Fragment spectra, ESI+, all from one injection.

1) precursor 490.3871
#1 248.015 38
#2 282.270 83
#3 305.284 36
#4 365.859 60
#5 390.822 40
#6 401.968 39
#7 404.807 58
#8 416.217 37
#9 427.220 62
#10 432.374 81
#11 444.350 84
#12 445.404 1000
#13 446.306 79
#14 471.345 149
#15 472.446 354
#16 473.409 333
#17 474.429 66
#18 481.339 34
Ion formula probably C30H52NO4+. Much of the strong signal is not assigned to this ion. Eluted at 42.0 min.

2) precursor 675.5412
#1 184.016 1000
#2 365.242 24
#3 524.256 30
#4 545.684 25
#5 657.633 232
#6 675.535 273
Probably SM 32:1;O2, C37H76N2O6P, as [M]+. (p = 0.71). Eluted at 42.4 min.
Assigned peaks: 184.016 C7H7NO3P+; 675.535 C37H76N2O6P+ (precursor)

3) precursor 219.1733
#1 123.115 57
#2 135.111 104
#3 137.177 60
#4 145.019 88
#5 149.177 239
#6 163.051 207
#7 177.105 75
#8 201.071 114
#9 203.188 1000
Ion formula probably C15H23O+. Much of the strong signal is not assigned to this ion. Eluted at 43.1 min.

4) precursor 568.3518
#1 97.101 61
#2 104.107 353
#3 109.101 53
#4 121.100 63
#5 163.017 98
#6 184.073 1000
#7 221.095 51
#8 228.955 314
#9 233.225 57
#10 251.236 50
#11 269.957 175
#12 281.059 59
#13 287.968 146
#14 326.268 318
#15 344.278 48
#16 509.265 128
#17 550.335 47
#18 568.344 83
By mass alone: 121.100 C9H13+, 109.101 C8H13+, 104.107 C5H14NO+, 97.101 C7H13+. Often a marker: 104.107 (choline); isomers are possible. No confident formula. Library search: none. Eluted at 45.3 min.

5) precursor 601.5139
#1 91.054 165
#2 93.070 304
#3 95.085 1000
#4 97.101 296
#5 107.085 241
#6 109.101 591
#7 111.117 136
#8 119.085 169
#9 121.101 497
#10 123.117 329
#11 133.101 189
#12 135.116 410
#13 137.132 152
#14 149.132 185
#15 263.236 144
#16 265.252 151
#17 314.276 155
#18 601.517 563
Ion C39H69O4+, likely [M+H-H2O]+ of C39H70O5; structure open. (p = 0.82). Eluted at 45.6 min.
Assigned peaks: 91.054 C7H7+; 93.070 C7H9+; 95.085 C7H11+; 97.101 C7H13+; 107.085 C8H11+; 109.101 C8H13+; 111.117 C8H15+; 119.085 C9H11+; 121.101 C9H13+; 123.117 C9H15+; 133.101 C10H13+; 135.116 C10H15+; 137.132 C10H17+; 149.132 C11H17+; 263.236 C18H31O+; 265.252 C18H33O+; 601.517 C39H69O4+ (precursor)

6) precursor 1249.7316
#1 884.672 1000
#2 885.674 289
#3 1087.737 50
Tentatively CCCCCCCCCCCCCC=CC(O)C(COC1OC(CO)C(OC2OC(CO)C(OC3OC(CO)C(O)C(O)C3NC(C)=O)C(OC3OC(CO)C(O)C(O)C3O)C2O)C(O)C1O)NC(=O)CCCCCCCCCCCCCCC or a related isomer (C60H110N2O23, [M+Na]+). Class: Sphingolipids. A better scan would help confirm this. (p = 0.52). Eluted at 46.0 min.

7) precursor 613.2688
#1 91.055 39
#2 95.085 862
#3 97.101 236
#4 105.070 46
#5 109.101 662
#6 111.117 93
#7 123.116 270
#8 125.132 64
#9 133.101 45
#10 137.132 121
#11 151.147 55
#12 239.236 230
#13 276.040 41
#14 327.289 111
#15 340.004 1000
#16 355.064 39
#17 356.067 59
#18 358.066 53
By mass alone: 151.147 C11H19+, 137.132 C10H17+, 125.132 C9H17+, 123.116 C9H15+, 111.117 C8H15+, 109.101 C8H13+, 97.101 C7H13+, 95.085 C7H11+. No confident formula. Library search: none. Eluted at 46.2 min.

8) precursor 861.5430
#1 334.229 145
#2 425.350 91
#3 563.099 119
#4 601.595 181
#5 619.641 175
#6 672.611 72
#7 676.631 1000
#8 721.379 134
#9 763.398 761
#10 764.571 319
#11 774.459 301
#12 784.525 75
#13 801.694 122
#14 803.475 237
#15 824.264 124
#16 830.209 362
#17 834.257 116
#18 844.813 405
Ion formula probably C48H79NO10P+. What was isolated is the M+1 isotope of that ion. Eluted at 46.4 min.

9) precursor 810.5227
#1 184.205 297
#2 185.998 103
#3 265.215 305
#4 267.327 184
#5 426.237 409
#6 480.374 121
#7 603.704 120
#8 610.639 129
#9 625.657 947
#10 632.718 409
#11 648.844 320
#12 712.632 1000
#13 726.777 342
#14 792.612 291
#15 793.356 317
Ion formula probably C44H77NO10P+. Much of the strong signal is not assigned to this ion. Eluted at 46.8 min.

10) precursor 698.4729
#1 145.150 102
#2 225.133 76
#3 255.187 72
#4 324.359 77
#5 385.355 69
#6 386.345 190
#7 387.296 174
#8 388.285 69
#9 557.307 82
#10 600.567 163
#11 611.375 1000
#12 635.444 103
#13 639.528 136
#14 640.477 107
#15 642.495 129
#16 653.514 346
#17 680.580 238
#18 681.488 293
Ion formula probably C38H69NO8P+. Eluted at 47.2 min.

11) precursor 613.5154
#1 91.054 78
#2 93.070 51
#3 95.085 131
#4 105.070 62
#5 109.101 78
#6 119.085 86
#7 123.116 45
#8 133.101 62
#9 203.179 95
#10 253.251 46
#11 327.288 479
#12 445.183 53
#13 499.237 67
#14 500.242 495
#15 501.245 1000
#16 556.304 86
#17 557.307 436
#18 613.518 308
Ion formula probably C40H69O4+. Much of the strong signal is not assigned to this ion. Eluted at 47.2 min.

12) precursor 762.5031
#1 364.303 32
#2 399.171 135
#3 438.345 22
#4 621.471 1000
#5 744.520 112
Ion formula probably C43H73NO8P+. Eluted at 47.4 min.

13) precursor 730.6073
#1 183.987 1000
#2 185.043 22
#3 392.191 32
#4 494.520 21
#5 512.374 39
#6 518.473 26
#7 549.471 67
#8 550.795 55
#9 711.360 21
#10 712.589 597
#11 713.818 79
Ion formula probably C42H85NO6P+. Eluted at 48.1 min.

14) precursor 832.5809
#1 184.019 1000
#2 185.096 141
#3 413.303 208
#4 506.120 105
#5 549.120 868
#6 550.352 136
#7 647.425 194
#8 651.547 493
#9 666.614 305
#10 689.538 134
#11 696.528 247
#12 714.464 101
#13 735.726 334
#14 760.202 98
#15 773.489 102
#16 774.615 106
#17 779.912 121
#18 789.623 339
Ion formula probably C48H83NO8P+. Much of the strong signal is not assigned to this ion. Eluted at 48.9 min.

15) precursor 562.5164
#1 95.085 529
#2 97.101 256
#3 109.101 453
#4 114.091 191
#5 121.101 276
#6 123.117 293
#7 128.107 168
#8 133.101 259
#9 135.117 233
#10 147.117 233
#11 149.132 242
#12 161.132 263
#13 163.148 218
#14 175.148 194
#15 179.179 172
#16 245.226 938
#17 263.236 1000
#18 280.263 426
Ranked ion formulas (unconfirmed): C36H68NO3+ 0.86. Assuming C36H68NO3+: main product ions: 280.263 C18H34NO+, 263.236 C18H31O+, 245.226 C18H29+, 179.179 C13H23+, 175.148 C13H19+, 163.148 C12H19+, 161.132 C12H17+, 149.132 C11H17+, 147.117 C11H15+, 135.117 C10H15+, 133.101 C10H13+, 128.107 C7H14NO+, 123.117 C9H15+, 121.101 C9H13+, 114.091 C6H12NO+, 109.101 C8H13+, 97.101 C7H13+, 95.085 C7H11+. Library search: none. Eluted at 49.1 min.

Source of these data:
Source: Mus musculus
Acquired on: LTQ Orbitrap Velos
Preparation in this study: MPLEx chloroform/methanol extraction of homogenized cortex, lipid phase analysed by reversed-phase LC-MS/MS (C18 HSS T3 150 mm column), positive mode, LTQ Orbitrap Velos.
Extract: MPLEx chloroform/methanol, lipid phase
Treatment: wild-type West Nile virus
Method: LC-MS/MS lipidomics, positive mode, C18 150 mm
Strain: C57BL/6J
Time: 6 days
Material: brain cortex
Study: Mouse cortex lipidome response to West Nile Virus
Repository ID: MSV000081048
